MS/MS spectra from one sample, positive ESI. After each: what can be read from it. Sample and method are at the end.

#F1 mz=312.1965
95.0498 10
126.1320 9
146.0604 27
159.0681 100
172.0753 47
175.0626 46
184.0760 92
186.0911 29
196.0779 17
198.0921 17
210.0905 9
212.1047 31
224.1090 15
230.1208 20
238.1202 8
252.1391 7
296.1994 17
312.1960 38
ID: Formula candidates: C20H26NO2+ (60% of fragment height). If right, neutral C20H25NO2, [M+H]+. If C20H26NO2+: fragments: 210.0905 C14H12NO+, 186.0911 C12H12NO+, 184.0760 C12H10NO+, 172.0753 C11H10NO+, 146.0604 C9H8NO+, 95.0498 C6H7O+. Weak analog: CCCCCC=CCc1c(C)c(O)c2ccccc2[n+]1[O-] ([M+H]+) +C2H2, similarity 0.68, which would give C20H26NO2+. It comes off at 6.4 min.

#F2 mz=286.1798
130.0655 2
146.0607 8 C9H8NO+
159.0676 2
162.0538 2
174.0556 7 C10H8NO2+
175.0632 47 C10H9NO2+•
184.0757 1
186.0556 52 C11H8NO2+
187.0588 6
188.0715 13
189.0775 3
201.0790 4
202.0875 5
203.0908 1
214.0851 2
284.3321 3
286.1805 100 precursor
ID: Ion formula probably C18H24NO2+. Another ion of the same compound would help confirm this. It comes off at 6.7 min.

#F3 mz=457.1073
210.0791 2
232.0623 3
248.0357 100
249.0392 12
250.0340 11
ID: Formula candidates: C22H21N2O7S+ (100% of fragment height). It comes off at 0.3 min.

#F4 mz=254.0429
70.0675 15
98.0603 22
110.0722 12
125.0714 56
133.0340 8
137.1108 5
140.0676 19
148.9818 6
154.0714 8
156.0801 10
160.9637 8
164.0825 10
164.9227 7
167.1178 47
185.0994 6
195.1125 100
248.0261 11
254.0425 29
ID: By mass alone: 125.0714 C6H9N2O+, 98.0603 C5H8NO+. It comes off at 0.3 min.

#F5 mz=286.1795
132.0450 4 C8H6NO+
146.0640 7
159.0668 3
175.0623 53 C10H9NO2+•
186.0553 53 C11H8NO2+
188.0724 15
189.0823 3
200.0686 6
202.0847 5
226.2159 2
284.3310 23
286.1801 100 precursor
ID: Likely formula C18H23NO2 ([M+H]+, ion C18H24NO2+). Likely class: Quinolines and derivatives. A better scan would help confirm this. It comes off at 7.0 min.
Possible structures for C18H23NO2 [M+H]+ (probability): 1-hydroxy-2-(non-1-en-1-yl)quinolin-4-one, CCCCCCCC=Cc1cc(=O)c2ccccc2n1O: 0.20 | CCCCCCCC=Cc1[nH]c2ccccc2c(=O)c1O (in silico): 0.07 | something else: 0.73

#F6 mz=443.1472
232.0615 25
233.0686 100 C13H10N2NaO+
234.0720 11
ID: [2M+Na]+ of C13H10N2O, probably Pyocyanin, C[n+]1c2ccccc2nc2c([O-])cccc21. Likely class: Diazanaphthalenes. Another ion of the same compound would help confirm this. It comes off at 0.7 min.

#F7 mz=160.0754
73.0654 3
103.0529 4
117.0580 10 C8H7N+•
118.0658 11 C8H8N+ (loss of C2H2O)
130.0633 6
142.0621 4
160.0760 100 precursor
ID: Likely formula C10H9NO ([M+H]+, ion C10H10NO+). A better scan would help confirm this. It comes off at 2.4 min.
Possible structures for C10H9NO [M+H]+ (probability): 5-methylindole-3-carboxaldehyde, Cc1ccc2[nH]cc(C=O)c2c1: 0.10 | something else: 0.90

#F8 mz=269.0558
91.0544 5
179.0600 100 C12H7N2+ (loss of C2H2O4)
223.0487 16
224.0742 7
251.0435 56
ID: Likely formula C14H8N2O4 ([M+H]+, ion C14H9N2O4+). It comes off at 3.8 min.
Possible structures for C14H8N2O4 [M+H]+ (probability): Phenazine-1,6-dicarboxylic acid, O=C(O)c1cccc2nc3c(C(=O)O)cccc3nc12: 0.15 | something else: 0.85

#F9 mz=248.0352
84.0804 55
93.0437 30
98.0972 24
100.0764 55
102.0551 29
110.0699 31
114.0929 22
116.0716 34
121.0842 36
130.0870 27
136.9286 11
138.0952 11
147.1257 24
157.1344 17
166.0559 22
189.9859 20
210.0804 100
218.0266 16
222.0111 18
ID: By mass alone: 102.0551 C4H8NO2+, 84.0804 C5H10N+. Commonly read as 84.0804 (lysine or pipecolate immonium), though other structures fit. It comes off at 0.3 min.

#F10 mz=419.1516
147.1154 2
210.0786 100 C7H16NO4S+
211.0839 11
232.0630 21
254.0449 5
ID: [2M+H]+ of C7H15NO4S, probably 3[N-Morpholino]propane sulfonic acid, O=S(=O)(O)CCCN1CCOCC1. Another ion of the same compound would help confirm this. It comes off at 0.4 min.

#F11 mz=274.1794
106.0892 3
120.0454 4
144.0460 11
159.0676 80 C10H9NO+•
162.0574 14
172.0766 19
175.0640 20
186.0917 25 C12H12NO+ (loss of C5H12O)
188.0721 7
214.1266 5
225.0720 3
257.1816 2
274.1804 100 precursor
ID: Ion formula probably C17H24NO2+. A better scan would help confirm this. It comes off at 5.6 min.
Possible structures for C17H23NO2 [M+H]+ (probability): 2-n-octyl-4-hydroxyquinoline N-oxide, CCCCCCCCc1cc(O)c2ccccc2[n+]1[O-]: 0.24 | 2-heptyl-1-methoxy-4(1H)-quinolinone, CCCCCCCc1cc(=O)c2ccccc2n1OC: 0.05 | 2-(8-hydroxyoctyl)-1H-quinolin-4-one, O=c1cc(CCCCCCCCO)[nH]c2ccccc12: 0.03 | something else: 0.68

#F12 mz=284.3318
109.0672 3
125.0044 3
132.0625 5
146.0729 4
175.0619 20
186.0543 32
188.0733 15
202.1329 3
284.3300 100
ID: Ion formula probably C19H42N+. A better scan would help confirm this. It comes off at 7.1 min.

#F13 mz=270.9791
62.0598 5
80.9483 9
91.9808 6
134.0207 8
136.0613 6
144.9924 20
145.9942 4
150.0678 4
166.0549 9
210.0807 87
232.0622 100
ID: By mass alone: 62.0598 C2H8NO+. It comes off at 0.2 min.

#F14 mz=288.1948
114.0620 2
136.9923 2
159.0683 3 C10H9NO+•
175.0618 21 C10H9NO2+•
186.0550 10
189.0780 6 C11H11NO2+•
242.2523 2
288.1947 100 precursor
ID: Ion formula probably C18H26NO2+. Likely class: Quinolines and derivatives. A better scan would help confirm this. It comes off at 7.2 min.

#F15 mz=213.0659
72.0810 8
84.9598 22
94.0409 6
130.0641 8 C9H8N+ (loss of C3HNO2)
136.0216 5
140.0499 5 C10H6N+ (loss of C2H3NO2)
142.0863 5
144.0464 5
150.9616 7
158.0598 9 C10H8NO+ (loss of C2HNO)
185.0705 100 C11H9N2O+ (loss of CO)
186.0741 25
197.0712 12
213.0667 67 precursor
ID: Likely formula C12H8N2O2 ([M+H]+, ion C12H9N2O2+). It comes off at 4.1 min.
Possible structures for C12H8N2O2 [M+H]+ (probability): 2-Amino-3H-phenoxazin-3-one, Nc1cc2nc3ccccc3oc-2cc1=O: 0.34 | something else: 0.66

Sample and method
Source: Pseudomonas aeruginosa
MS platform: impact HD
Strain: nmFLRO1 (non-mucoid clinical isolate)
Medium: dialyzed mucin SCFM2 artificial sputum medium
Time: 48 h
Material: culture in artificial sputum medium
Data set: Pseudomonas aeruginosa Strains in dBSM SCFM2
Keywords: strains
